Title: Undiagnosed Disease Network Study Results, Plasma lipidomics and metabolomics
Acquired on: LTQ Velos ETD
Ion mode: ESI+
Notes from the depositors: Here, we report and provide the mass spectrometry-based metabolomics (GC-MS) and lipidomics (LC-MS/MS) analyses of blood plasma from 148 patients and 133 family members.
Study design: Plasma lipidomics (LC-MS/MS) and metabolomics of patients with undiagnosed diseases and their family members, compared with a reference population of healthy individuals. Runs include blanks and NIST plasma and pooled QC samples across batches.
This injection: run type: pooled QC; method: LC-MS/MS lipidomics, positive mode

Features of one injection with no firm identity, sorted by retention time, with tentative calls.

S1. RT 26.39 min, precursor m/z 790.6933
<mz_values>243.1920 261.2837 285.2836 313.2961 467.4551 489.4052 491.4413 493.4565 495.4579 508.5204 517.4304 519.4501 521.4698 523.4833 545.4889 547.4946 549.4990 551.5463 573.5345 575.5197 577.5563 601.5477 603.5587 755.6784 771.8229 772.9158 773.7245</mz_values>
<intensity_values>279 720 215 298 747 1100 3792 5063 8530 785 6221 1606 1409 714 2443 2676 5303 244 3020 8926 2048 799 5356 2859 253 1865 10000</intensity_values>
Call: Tentative composition C49H92NO6+.

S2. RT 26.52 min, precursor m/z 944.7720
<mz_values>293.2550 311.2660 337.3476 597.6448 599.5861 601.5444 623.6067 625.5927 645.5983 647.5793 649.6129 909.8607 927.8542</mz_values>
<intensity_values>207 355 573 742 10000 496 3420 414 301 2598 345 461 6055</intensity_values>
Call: Tentative composition C61H102NO6+.
Peaks:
  647.5793: C45H75O2+
  625.5927: C43H77O2+
  337.3476: C23H45O+

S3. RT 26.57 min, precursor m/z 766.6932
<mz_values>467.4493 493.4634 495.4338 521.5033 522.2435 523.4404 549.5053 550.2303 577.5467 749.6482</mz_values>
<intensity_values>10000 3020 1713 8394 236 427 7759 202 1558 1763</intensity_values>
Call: The ion is C47H92NO6+. A better scan would help confirm this.

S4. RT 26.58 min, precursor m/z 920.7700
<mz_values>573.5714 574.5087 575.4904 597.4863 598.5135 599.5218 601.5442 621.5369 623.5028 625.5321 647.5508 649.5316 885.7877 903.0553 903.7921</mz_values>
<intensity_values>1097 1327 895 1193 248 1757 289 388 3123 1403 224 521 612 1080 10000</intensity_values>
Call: The ion is C59H102NO6+. Some main peaks are unassigned, so the spectrum may be mixed.

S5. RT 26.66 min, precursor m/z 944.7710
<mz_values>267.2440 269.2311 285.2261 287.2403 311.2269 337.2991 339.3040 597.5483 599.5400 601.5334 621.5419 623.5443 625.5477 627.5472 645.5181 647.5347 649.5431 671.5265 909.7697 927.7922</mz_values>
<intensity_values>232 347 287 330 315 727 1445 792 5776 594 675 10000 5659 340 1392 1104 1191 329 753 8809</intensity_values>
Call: Tentative composition C61H102NO6+.
Peaks:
  649.5431: C40H73O6+
  621.5419: C46H69+
  601.5334: C43H69O+
  599.5400: C40H71O3+
  597.5483: C37H73O5+
  339.3040: C25H39+

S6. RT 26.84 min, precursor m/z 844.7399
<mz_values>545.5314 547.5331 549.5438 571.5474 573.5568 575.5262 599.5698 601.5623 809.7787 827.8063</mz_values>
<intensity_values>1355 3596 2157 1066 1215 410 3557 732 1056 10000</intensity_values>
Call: The ion is C53H98NO6+. A better scan would help confirm this. Some main peaks are unassigned, so the spectrum may be mixed.

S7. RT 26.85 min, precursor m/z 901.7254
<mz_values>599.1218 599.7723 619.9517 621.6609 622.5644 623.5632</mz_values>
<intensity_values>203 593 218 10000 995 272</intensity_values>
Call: The ion is C57H98NaO6+. A better scan would help confirm this.

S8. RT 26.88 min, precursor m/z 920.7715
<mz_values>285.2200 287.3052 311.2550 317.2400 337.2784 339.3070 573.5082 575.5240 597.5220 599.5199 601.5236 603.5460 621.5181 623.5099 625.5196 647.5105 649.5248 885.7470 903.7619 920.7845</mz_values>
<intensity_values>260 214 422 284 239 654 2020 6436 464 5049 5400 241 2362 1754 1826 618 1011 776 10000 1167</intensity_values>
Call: Tentative composition C59H102NO6+.
Peaks:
  625.5196: C41H69O4+
  599.5199: C43H67O+
  575.5240: C34H71O6+
  573.5082: C34H69O6+
  339.3070: C25H39+

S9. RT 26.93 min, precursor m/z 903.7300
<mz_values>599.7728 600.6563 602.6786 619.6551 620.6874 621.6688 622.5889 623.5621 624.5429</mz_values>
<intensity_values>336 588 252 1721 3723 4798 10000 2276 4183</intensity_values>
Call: Tentative composition C57H98NaO6+.

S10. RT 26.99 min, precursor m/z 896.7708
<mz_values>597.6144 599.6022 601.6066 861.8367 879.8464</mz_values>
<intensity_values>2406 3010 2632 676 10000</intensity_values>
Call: Tentative composition C57H102NO6+. Some main peaks are unassigned, so the spectrum may be mixed.

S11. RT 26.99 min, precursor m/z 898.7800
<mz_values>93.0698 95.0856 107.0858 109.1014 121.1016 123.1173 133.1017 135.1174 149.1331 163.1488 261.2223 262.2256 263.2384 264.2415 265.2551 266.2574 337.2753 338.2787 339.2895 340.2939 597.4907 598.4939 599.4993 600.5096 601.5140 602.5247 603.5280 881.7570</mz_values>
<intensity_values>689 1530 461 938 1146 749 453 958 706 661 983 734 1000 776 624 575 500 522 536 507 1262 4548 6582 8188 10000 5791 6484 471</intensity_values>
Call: The ion is C57H102NO6+. What was isolated is the M+2 isotope of that ion.

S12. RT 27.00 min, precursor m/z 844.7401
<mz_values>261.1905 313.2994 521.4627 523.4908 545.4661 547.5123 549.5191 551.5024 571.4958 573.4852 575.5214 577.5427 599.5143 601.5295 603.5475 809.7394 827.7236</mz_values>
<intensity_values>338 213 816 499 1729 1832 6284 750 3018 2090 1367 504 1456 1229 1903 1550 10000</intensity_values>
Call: The ion is C53H98NO6+. A better scan would help confirm this.

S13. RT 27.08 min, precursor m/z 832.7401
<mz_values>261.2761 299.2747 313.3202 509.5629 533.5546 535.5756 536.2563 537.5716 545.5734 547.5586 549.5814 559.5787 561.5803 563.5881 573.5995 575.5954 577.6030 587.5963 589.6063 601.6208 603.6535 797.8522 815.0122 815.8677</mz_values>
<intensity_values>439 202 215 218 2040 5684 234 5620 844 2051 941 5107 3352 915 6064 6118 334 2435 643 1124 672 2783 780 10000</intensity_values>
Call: Tentative composition C52H98NO6+.

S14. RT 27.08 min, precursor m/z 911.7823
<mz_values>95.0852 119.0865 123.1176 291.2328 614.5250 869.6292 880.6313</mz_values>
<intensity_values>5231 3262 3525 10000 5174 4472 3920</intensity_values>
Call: Tentative composition C57H103N2O6+. Another ion of the same compound would help confirm this.
Peaks:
  291.2328: C19H31O2+
  123.1176: C9H15+
  119.0865: C9H11+
  95.0852: C7H11+

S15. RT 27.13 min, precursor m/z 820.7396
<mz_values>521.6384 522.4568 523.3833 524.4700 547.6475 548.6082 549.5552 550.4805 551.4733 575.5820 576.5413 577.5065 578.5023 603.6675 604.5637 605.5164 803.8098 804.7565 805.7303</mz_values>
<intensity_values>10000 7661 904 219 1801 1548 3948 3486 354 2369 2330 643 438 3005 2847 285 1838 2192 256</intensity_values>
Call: Tentative composition C51H98NO6+.

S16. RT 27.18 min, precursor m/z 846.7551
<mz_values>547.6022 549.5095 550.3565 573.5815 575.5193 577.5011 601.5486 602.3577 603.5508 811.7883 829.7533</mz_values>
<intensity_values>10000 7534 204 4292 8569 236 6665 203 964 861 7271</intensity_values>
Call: Tentative composition C53H100NO6+.

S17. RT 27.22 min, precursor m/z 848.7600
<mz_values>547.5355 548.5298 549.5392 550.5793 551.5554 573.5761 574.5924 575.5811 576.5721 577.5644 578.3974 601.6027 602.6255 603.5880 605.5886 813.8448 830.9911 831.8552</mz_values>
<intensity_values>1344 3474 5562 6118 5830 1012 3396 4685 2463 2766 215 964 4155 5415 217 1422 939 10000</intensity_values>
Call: Tentative composition C53H100NO6+. What was isolated is the M+2 isotope of that ion.

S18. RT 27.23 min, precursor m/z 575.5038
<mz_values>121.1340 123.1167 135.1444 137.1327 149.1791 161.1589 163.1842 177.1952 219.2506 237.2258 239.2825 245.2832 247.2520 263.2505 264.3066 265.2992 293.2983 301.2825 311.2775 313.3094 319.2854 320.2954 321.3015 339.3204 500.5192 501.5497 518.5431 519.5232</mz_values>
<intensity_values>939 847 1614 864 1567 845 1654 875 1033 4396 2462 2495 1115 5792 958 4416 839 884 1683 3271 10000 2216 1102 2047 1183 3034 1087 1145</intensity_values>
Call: The ion is C37H67O4+. A better scan would help confirm this.

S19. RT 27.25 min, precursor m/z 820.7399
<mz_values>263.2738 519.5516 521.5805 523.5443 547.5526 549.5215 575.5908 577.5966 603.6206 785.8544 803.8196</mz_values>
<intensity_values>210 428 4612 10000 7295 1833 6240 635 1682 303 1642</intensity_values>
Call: Tentative composition C51H98NO6+. A better scan would help confirm this.
